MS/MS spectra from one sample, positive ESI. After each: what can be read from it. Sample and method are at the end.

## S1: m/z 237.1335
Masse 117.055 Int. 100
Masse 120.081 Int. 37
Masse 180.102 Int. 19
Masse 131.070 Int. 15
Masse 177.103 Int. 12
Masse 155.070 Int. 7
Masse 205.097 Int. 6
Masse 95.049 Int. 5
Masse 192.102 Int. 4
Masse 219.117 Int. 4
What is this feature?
Small ions: 131.070 C6H11O3+, 120.081 C8H10N+, 117.055 C5H9O3+. Commonly read as 120.081 (phenylalanine immonium), though other structures fit. No formula scored well. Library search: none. Eluted at 212 s.

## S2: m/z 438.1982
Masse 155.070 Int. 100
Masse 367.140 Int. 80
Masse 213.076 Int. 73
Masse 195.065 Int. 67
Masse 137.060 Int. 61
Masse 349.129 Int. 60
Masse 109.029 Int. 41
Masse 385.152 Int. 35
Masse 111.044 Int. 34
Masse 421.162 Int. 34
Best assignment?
Ion formula probably C18H32NO11+. Eluted at 196 s.
Peaks:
  109.029: C6H5O2+
  111.044: C6H7O2+
  137.060: C8H9O2+
  155.070: C8H11O3+
  195.065: C10H11O4+
  213.076: C10H13O5+
  349.129: C18H21O7+ (H11NO4 lost)
  367.140: C18H23O8+ (H9NO3 lost)

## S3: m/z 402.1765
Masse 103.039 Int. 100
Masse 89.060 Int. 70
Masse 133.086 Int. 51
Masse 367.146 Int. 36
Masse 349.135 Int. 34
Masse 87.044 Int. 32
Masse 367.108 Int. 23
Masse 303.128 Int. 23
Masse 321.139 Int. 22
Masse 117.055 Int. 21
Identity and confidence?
Likely formula C18H24O9 ([M+NH4]+, ion C18H28NO9+). A better scan would help confirm this. Eluted at 215 s.
Peaks:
  87.044: C4H7O2+
  89.060: C4H9O2+
  103.039: C4H7O3+
  117.055: C5H9O3+
  133.086: C6H13O3+

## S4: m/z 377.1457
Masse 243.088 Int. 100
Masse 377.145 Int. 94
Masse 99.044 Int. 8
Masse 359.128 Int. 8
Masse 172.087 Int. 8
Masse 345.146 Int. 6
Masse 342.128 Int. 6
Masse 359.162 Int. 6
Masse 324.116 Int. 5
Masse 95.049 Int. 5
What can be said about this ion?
Tentatively Riboflavin, Cc1cc2nc3c(=O)[nH]c(=O)nc-3n(CC(O)C(O)C(O)CO)c2cc1C (C17H20N4O6, [M+H]+). Likely class: Pteridines and derivatives. Eluted at 218 s.
Peaks:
  95.049: C6H7O+
  99.044: C5H7O2+
  172.087: C10H10N3+
  243.088: C12H11N4O2+
  377.145: C17H21N4O6+ (precursor)
Possible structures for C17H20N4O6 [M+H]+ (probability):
  Riboflavin, Cc1cc2nc3c(=O)[nH]c(=O)nc-3n(CC(O)C(O)C(O)CO)c2cc1C: 0.57
  Cc1ccc2c(nc3c(=O)[nH]c(=O)nc-3n2CC(O)C(O)C(O)CO)c1C: 0.05
  other: 0.38

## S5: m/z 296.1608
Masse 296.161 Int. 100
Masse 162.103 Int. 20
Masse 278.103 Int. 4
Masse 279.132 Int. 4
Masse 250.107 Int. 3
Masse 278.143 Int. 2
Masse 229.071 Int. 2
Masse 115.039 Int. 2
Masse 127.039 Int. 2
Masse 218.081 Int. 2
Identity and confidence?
Likely formula C14H21N3O4 ([M+H]+, ion C14H22N3O4+). A better scan would help confirm this. Eluted at 193 s.
Peaks:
  115.039: C5H7O3+
  127.039: C6H7O3+
  162.103: C9H12N3+
  218.081: C12H12NO3+ (C2H10N2O lost)
  250.107: C13H16NO4+ (CH6N2 lost)
  296.161: C14H22N3O4+ (precursor)
Possible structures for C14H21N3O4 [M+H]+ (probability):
  Cc1cc2nc(N)n(CC(O)C(O)C(O)CO)c2cc1C (in silico): 0.16
  other: 0.84

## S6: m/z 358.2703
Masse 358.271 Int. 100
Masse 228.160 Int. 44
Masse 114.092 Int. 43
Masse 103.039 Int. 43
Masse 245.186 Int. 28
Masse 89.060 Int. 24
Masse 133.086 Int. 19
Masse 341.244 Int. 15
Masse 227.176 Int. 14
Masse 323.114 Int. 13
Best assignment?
Tentatively 6-[6-(6-aminohexanoylamino)hexanoylamino]hexanoic acid, NCCCCCC(=O)NCCCCCC(=O)NCCCCCC(=O)O (C18H35N3O4, [M+H]+). Eluted at 189 s.
Peaks:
  103.039: C4H7O3+
  114.092: C6H12NO+
  227.176: C12H23N2O2+
  228.160: C12H22NO3+
  245.186: C12H25N2O3+
  341.244: C18H33N2O4+ (NH3 lost)
  358.271: C18H36N3O4+ (precursor)
Possible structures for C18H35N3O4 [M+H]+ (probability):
  6-[6-(6-aminohexanoylamino)hexanoylamino]hexanoic acid, NCCCCCC(=O)NCCCCCC(=O)NCCCCCC(=O)O: 0.68
  other: 0.32

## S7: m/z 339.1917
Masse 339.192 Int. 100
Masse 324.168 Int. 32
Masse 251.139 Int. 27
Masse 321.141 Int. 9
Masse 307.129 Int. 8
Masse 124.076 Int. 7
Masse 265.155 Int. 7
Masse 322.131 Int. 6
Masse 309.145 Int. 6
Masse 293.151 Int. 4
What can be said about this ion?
Ion formula probably C17H27N2O5+. A better scan would help confirm this. Eluted at 233 s.
Peaks:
  124.076: C7H10NO+
  251.139: C13H19N2O3+ (C4H8O2 lost)
  265.155: C14H21N2O3+ (C3H6O2 lost)
  293.151: C15H21N2O4+ (C2H6O lost)
  309.145: C15H21N2O5+ (C2H6 lost)
  324.168: C16H24N2O5+•
  339.192: C17H27N2O5+ (precursor)

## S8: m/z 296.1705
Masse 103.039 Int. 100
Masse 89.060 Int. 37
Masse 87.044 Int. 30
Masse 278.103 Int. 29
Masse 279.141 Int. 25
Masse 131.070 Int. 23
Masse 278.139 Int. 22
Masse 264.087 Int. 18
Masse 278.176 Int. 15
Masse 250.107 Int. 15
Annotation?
Ion formula probably C12H26NO7+. The call may need more than this one scan. Eluted at 215 s.
Peaks:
  87.044: C4H7O2+
  89.060: C4H9O2+
  103.039: C4H7O3+
  131.070: C6H11O3+

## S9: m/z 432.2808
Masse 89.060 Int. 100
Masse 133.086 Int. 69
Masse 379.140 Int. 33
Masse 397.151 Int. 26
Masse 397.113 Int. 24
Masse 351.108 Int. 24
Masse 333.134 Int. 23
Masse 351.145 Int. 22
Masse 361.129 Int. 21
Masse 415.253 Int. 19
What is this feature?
[M+NH4]+ of C18H38O10; probably Nonaethylene glycol, OCCOCCOCCOCCOCCOCCOCCOCCOCCO or a near isomer. Some main peaks are unassigned, so the spectrum may be mixed. Eluted at 228 s.

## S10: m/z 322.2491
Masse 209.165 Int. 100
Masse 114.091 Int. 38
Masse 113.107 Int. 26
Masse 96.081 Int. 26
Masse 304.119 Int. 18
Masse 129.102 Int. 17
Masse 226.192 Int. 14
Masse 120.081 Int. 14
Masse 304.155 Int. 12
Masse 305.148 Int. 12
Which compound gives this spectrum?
Small ions: 129.102 C6H13N2O+, 120.081 C8H10N+, 114.091 C6H12NO+, 113.107 C6H13N2+, 96.081 C6H10N+. Tentative formulas, best first: C18H32N3O2+ (56% of fragment height). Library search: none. Eluted at 219 s.

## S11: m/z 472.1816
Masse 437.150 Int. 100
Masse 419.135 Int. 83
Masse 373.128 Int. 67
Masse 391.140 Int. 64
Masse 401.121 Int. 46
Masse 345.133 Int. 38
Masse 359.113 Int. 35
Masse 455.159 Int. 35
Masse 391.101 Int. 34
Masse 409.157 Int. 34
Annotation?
The ion is C21H30NO11+. Eluted at 217 s.
Peaks:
  345.133: C19H21O6+
  359.113: C19H19O7+
  373.128: C20H21O7+ (CH9NO4 lost)
  391.140: C20H23O8+ (CH7NO3 lost)
  419.135: C21H23O9+ (2 H2O + NH3 lost)

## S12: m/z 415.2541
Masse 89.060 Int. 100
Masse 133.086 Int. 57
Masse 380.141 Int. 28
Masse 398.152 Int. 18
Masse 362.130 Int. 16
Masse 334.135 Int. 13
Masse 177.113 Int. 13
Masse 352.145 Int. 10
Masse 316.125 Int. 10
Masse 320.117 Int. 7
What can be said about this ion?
Likely Nonaethylene glycol, OCCOCCOCCOCCOCCOCCOCCOCCOCCO (C18H38O10, [M+H]+). Eluted at 225 s.
Peaks:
  89.060: C4H9O2+ (*CCOCCO)
  133.086: C6H13O3+ (*CCOCCOCCO)
  177.113: C8H17O4+ (*CCOCCOCCOCCO)
Possible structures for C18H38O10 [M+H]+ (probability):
  Nonaethylene glycol, OCCOCCOCCOCCOCCOCCOCCOCCOCCO: 0.72
  other: 0.28

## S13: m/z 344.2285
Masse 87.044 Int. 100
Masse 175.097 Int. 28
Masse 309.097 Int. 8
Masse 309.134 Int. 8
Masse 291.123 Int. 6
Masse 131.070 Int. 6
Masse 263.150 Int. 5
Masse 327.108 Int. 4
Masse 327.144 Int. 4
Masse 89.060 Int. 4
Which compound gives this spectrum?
Tentatively heptaethylene glycol, OCCOCCOCCOCCOCCOCCOCCO (C14H30O8, [M+NH4]+). Eluted at 234 s.
Peaks:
  87.044: C4H7O2+
  89.060: C4H9O2+
  131.070: C6H11O3+
  175.097: C8H15O4+
  263.150: C12H23O6+ (C2H11NO2 lost)
Possible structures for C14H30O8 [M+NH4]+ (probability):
  heptaethylene glycol, OCCOCCOCCOCCOCCOCCOCCO: 0.68
  other: 0.32

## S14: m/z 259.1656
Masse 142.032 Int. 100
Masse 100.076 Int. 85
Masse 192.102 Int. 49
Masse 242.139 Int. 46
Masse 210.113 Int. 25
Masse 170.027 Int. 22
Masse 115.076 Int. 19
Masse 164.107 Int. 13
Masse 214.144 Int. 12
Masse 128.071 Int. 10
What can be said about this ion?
Likely formula C12H22N2O4 ([M+H]+, ion C12H23N2O4+). Eluted at 204 s.
Peaks:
  100.076: C5H10NO+
  115.076: C6H11O2+
  128.071: C6H10NO2+
  164.107: C10H14NO+ (C2H9NO3 lost)
  192.102: C11H14NO2+ (CH9NO2 lost)
  210.113: C11H16NO3+ (CH7NO lost)
  214.144: C11H20NO3+ (CH3NO lost)
  242.139: C12H20NO4+ (NH3 lost)

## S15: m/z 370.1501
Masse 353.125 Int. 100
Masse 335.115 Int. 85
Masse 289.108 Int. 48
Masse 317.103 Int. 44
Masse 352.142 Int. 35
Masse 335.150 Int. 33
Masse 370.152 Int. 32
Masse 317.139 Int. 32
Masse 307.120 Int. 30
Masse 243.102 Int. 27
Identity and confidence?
The ion is C17H24NO8+. Eluted at 185 s.
Peaks:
  243.102: C15H15O3+
  289.108: C16H17O5+ (CH7NO3 lost)
  317.103: C17H17O6+ (2 H2O + NH3 lost)
  370.152: C17H24NO8+ (precursor)

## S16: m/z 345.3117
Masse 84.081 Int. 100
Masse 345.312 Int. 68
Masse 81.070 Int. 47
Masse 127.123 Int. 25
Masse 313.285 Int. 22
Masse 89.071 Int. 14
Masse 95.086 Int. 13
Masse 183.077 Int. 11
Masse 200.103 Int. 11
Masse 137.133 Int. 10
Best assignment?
Ion formula probably C19H41N2O3+. Eluted at 204 s.
Peaks:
  81.070: C6H9+
  84.081: C5H10N+
  89.071: C3H9N2O+
  95.086: C7H11+
  127.123: C7H15N2+
  137.133: C10H17+
  313.285: C18H37N2O2+ (CH4O lost)
  345.312: C19H41N2O3+ (precursor)

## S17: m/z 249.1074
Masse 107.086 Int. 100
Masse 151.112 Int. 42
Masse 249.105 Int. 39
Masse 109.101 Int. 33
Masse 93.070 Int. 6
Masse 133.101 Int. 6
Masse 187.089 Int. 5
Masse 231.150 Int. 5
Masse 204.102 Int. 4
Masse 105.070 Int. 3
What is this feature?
Small ions: 133.101 C10H13+, 109.101 C8H13+, 107.086 C8H11+, 93.070 C7H9+. Tentative formulas, best first: C11H22O2PS+ (78% of fragment height). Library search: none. Eluted at 222 s.

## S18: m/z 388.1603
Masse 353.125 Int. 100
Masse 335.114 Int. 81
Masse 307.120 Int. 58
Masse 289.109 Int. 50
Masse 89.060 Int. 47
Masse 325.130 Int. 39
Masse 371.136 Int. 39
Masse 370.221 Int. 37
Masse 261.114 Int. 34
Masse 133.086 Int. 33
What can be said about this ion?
The ion is C17H26NO9+. Eluted at 216 s.

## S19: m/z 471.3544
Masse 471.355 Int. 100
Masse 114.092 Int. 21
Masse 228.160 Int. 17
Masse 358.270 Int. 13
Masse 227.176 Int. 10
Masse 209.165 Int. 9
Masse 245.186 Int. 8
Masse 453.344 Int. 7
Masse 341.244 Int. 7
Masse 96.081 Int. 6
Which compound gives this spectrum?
Likely NCCCCCC(=O)NCCCCCC(=O)NCCCCCC(=O)NCCCCCC(=O)O (C24H46N4O5, [M+H]+). Likely class: Fatty Acyls. Eluted at 224 s.
Peaks:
  96.081: C6H10N+
  114.092: C6H12NO+ (*C(=O)CCCCCN)
  209.165: C12H21N2O+
  227.176: C12H23N2O2+ (*C(=O)CCCCCNC(=O)CCCCCN)
  228.160: C12H22NO3+ (*CCCCCC(=O)NCCCCCC(=O)O)
  245.186: C12H25N2O3+ (*NCCCCCC(=O)NCCCCCC(=O)O)
  341.244: C18H33N2O4+ (*CCCCCC(=O)NCCCCCC(=O)NCCCCCC(=O)O)
  358.270: C18H36N3O4+ (*NCCCCCC(=O)NCCCCCC(=O)NCCCCCC(=O)O)
  453.344: C24H45N4O4+ (H2O lost)
  471.355: C24H47N4O5+ (precursor)
Possible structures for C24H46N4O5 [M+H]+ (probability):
  NCCCCCC(=O)NCCCCCC(=O)NCCCCCC(=O)NCCCCCC(=O)O: 0.76
  other: 0.24

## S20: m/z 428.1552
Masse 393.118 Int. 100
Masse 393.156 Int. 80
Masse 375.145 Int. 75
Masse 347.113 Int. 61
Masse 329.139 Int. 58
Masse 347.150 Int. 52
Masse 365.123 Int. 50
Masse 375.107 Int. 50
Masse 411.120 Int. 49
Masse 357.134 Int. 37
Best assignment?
Losses from the precursor: H2O + NH3 to 393.118. No formula scored well. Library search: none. Eluted at 236 s.

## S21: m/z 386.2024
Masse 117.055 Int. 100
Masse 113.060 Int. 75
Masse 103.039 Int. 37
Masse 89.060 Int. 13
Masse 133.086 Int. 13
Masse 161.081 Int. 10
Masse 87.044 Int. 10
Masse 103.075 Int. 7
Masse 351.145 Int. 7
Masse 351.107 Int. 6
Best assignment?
Tentatively COC(=O)COCCOCCOCCOCCOCCOCC(=O)O or a related isomer (C15H28O10, [M+NH4]+). Eluted at 238 s.
Peaks:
  87.044: C4H7O2+
  89.060: C4H9O2+
  103.039: C4H7O3+
  103.075: C5H11O2+
  113.060: C6H9O2+
  117.055: C5H9O3+
  133.086: C6H13O3+
  161.081: C7H13O4+
Possible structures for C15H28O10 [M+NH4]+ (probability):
  COC(=O)COCCOCCOCCOCCOCCOCC(=O)O: 0.27
  other: 0.73

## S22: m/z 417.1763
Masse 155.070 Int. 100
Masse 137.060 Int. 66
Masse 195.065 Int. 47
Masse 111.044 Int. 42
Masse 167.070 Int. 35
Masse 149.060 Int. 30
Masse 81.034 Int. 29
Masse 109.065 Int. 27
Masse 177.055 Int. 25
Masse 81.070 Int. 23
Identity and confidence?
Small ions: 167.070 C9H11O3+, 155.070 C8H11O3+, 137.060 C8H9O2+, 111.044 C6H7O2+, 109.065 C7H9O+, 81.070 C6H9+, 81.034 C5H5O+. No formula scored well. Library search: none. Eluted at 245 s.

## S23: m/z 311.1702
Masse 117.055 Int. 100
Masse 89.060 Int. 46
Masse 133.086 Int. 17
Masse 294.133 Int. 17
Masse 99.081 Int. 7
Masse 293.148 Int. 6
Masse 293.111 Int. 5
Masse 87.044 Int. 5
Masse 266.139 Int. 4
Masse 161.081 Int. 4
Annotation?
Tentatively COC(=O)COCCOCCOCCOCCOCCO or a related isomer (C13H26O8, [M+H]+). Eluted at 220 s.
Peaks:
  87.044: C4H7O2+
  89.060: C4H9O2+
  99.081: C6H11O+
  117.055: C5H9O3+
  133.086: C6H13O3+
  161.081: C7H13O4+
Possible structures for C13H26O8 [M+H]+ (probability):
  COC(=O)COCCOCCOCCOCCOCCO: 0.21
  other: 0.79

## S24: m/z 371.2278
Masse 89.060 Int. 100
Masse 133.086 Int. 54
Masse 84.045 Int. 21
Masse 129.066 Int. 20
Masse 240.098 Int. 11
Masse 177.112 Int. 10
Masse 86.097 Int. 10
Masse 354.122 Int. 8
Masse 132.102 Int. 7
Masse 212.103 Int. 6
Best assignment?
Likely Octaethylene glycol, OCCOCCOCCOCCOCCOCCOCCOCCO (C16H34O9, [M+H]+). Eluted at 201 s.
Peaks:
  89.060: C4H9O2+ (*CCOCCO)
  133.086: C6H13O3+ (*CCOCCOCCO)
  177.112: C8H17O4+ (*CCOCCOCCOCCO)
Possible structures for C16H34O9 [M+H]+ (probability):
  Octaethylene glycol, OCCOCCOCCOCCOCCOCCOCCOCCO: 0.74
  other: 0.26

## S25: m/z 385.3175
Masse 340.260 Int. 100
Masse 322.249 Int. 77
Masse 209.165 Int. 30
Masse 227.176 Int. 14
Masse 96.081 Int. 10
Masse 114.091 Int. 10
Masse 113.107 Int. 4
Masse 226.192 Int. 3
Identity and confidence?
Losses from the precursor: C2H7N to 340.260. Tentative formulas, best first: C20H41N4O3+ (95% of fragment height). If right, neutral C20H40N4O3, [M+H]+. Under C20H41N4O3+: fragment formulas: 340.260 C18H34N3O3+, 322.249 C18H32N3O2+, 227.176 C12H23N2O2+, 209.165 C12H21N2O+, 114.091 C6H12NO+, 113.107 C6H13N2+, 96.081 C6H10N+. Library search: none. Eluted at 214 s.

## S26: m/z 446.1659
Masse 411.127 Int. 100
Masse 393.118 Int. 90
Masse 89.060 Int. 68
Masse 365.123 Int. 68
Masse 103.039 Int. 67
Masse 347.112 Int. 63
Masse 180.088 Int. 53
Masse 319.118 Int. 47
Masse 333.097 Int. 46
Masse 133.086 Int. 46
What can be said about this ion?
Likely formula C19H24O11 ([M+NH4]+, ion C19H28NO11+). Eluted at 216 s.
Peaks:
  89.060: C4H9O2+
  103.039: C4H7O3+
  133.086: C6H13O3+
  319.118: C17H19O6+
  333.097: C17H17O7+
  347.112: C18H19O7+ (CH9NO4 lost)
  365.123: C18H21O8+ (CH7NO3 lost)
  393.118: C19H21O9+ (2 H2O + NH3 lost)

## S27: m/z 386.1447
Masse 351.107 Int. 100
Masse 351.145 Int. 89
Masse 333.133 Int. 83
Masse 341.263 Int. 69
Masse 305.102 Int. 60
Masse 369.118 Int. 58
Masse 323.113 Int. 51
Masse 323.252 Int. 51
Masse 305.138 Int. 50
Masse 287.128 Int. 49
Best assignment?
Likely formula C17H20O9 ([M+NH4]+, ion C17H24NO9+). Eluted at 220 s.
Peaks:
  305.102: C16H17O6+ (CH7NO3 lost)
  323.113: C16H19O7+ (CH5NO2 lost)
  351.107: C17H19O8+ (H2O + NH3 lost)
  369.118: C17H21O9+ (NH3 lost)

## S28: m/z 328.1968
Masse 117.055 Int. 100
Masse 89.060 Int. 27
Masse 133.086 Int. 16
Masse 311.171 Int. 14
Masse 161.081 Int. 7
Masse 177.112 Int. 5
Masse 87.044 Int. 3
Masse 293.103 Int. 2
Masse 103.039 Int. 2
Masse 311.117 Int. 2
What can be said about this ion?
Tentatively COC(=O)COCCOCCOCCOCCOCCO or a related isomer (C13H26O8, [M+NH4]+). Eluted at 216 s.
Peaks:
  89.060: C4H9O2+
  117.055: C5H9O3+
  133.086: C6H13O3+
  161.081: C7H13O4+
  177.112: C8H17O4+
  311.171: C13H27O8+ (NH3 lost)
Possible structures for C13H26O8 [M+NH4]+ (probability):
  COC(=O)COCCOCCOCCOCCOCCO: 0.24
  other: 0.76

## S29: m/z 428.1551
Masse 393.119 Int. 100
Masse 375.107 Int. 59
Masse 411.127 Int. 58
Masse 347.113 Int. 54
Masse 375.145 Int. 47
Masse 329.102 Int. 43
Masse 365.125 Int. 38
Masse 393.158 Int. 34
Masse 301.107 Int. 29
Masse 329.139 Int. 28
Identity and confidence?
Likely formula C19H22O10 ([M+NH4]+, ion C19H26NO10+). Eluted at 200 s.
Peaks:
  301.107: C17H17O5+
  329.102: C18H17O6+ (CH9NO4 lost)
  347.113: C18H19O7+ (CH7NO3 lost)
  375.107: C19H19O8+ (2 H2O + NH3 lost)
  393.119: C19H21O9+ (H2O + NH3 lost)

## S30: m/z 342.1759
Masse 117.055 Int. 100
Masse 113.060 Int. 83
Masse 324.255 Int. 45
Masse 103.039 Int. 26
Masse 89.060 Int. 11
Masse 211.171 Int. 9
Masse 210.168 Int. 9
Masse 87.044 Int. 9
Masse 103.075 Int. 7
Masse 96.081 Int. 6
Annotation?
Likely formula C13H24O9 ([M+NH4]+, ion C13H28NO9+). Eluted at 219 s.
Peaks:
  87.044: C4H7O2+
  89.060: C4H9O2+
  103.039: C4H7O3+
  103.075: C5H11O2+
  113.060: C6H9O2+
  117.055: C5H9O3+
Possible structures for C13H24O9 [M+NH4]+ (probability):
  COC(=O)COCCOCCOCCOCCOCC(=O)O: 0.27
  other: 0.73

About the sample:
Source given for the study: Ocean Environmental Samples
Mass spectrometer: Q Exactive
Study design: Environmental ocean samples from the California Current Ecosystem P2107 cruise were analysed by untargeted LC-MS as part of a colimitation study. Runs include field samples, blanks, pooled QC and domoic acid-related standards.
This injection: method: Q Exactive
Study: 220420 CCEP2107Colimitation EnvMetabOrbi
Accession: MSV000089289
